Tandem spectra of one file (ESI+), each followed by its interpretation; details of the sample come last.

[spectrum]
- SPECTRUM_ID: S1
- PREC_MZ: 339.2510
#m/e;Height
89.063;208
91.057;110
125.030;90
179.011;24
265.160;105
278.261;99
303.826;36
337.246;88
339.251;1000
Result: Best ion formula, uncertain: C18H36NaO4+. A better scan would help confirm this. Elutes at 402 s.

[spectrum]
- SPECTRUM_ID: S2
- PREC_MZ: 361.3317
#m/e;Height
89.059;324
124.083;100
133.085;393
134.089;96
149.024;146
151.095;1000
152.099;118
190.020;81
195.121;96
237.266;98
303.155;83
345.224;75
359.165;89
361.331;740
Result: Best ion formula, uncertain: C21H45O4+. A better scan would help confirm this. Elutes at 427 s.

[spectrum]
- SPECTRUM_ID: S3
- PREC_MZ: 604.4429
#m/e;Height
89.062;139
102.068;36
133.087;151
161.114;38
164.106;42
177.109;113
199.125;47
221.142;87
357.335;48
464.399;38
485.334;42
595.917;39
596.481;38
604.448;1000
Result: Best ion formula, uncertain: C30H63NNaO9+. This ion alone may not settle the call. Elutes at 450 s.

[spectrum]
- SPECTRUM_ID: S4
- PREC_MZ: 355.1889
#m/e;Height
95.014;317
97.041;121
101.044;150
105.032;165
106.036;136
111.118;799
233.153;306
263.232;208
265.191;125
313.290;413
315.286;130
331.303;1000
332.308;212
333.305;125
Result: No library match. No formula scored well. Small ions: 111.118 C8H15+, 95.014 C5H3O2+. Elutes at 417 s.

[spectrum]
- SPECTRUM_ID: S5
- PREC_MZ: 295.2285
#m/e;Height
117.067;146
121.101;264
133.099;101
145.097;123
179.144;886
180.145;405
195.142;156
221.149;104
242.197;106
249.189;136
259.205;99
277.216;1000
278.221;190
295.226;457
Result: The ion is C18H31O3+. Elutes at 364 s.

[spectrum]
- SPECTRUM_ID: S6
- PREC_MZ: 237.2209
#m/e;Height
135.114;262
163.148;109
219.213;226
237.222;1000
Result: The ion is C16H29O+. Possibly formed in the source. Elutes at 404 s.

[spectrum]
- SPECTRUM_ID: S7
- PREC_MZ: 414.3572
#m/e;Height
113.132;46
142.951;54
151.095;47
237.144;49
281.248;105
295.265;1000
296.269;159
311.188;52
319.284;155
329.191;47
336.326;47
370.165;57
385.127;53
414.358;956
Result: Best ion formula, uncertain: C24H48NO4+. (p = 0.90). Elutes at 360 s.
Assigned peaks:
  113.132 C8H17+
  151.095 C6H15O4+
  281.248 C18H33O2+ (C6H15NO2 lost)
  295.265 C19H35O2+ (C5H13NO2 lost)
  319.284 C18H39O4+ (C6H9N lost)
  336.326 C22H42NO+ (C2H6O3 lost)
  414.358 C24H48NO4+ precursor

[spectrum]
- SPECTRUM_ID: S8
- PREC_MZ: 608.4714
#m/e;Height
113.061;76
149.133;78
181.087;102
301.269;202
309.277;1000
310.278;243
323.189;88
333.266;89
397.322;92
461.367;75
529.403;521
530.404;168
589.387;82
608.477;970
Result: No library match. No formula scored well. Small ions: 149.133 C11H17+, 113.061 C6H9O2+. Elutes at 463 s.

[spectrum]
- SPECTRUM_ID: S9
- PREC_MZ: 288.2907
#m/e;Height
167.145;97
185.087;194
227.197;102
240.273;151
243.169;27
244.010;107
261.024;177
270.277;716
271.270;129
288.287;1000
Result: Best ion formula, uncertain: C17H38NO2+. Elutes at 322 s.

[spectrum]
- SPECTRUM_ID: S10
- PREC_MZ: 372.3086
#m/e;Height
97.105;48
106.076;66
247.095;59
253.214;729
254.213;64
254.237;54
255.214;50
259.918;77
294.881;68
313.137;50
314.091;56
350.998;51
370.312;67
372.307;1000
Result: Best ion formula, uncertain: C21H42NO4+. A better scan would help confirm this. (p = 0.81). Elutes at 311 s.
Assigned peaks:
  253.214 C16H29O2+ (C5H13NO2 lost)
  254.213 C15H28NO2+ (C6H14O2 lost)
  372.307 C21H42NO4+ precursor

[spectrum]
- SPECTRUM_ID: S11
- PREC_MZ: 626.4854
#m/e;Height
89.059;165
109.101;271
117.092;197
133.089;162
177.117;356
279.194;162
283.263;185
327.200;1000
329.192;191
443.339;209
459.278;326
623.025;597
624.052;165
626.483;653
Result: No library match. No formula scored well. Small ions: 117.092 C6H13O2+, 109.101 C8H13+, 89.059 C4H9O2+. Possible markers: 89.059 (polyethylene glycol unit). Elutes at 387 s.

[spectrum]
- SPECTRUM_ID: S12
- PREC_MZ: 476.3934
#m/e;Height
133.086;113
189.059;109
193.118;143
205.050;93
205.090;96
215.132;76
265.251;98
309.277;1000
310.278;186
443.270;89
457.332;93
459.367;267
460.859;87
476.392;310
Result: C26H54NO6+; most likely C26H50O6 as [M+NH4]+. No structure assigned. Much of the strong signal is not assigned to this ion. Elutes at 476 s.

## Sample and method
Organism or sample type: Homo sapiens
Instrument: maXis
Preparation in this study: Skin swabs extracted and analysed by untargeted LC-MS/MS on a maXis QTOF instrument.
Material: skin swab
Clinical group: psoriasis
Project: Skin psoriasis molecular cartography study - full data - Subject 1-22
